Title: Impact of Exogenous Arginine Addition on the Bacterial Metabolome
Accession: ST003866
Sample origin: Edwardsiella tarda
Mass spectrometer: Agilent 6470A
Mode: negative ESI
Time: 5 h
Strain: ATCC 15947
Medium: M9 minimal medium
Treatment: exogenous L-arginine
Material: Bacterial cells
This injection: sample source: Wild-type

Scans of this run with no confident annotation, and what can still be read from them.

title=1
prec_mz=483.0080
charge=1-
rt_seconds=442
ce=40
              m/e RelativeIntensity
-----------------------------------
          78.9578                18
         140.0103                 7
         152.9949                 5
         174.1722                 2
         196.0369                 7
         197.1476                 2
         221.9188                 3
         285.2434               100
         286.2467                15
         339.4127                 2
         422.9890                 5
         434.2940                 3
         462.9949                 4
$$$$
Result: Reads as inorganic or metal-containing ion. This scan alone may not settle the call. Confidence 0.78. The spectrum may be mixed.

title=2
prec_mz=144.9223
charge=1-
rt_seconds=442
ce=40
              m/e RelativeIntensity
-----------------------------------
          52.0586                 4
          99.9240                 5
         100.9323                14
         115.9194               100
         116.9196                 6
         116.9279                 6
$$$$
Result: Reads as inorganic or metal-containing ion. Confidence 0.80.

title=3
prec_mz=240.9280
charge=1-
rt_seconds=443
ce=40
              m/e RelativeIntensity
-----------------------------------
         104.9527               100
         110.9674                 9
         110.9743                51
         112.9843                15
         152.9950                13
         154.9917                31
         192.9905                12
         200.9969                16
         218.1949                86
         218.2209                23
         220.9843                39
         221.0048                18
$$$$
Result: Reads as inorganic or metal-containing ion. This scan alone may not settle the call. Confidence 0.78. The spectrum may be mixed.
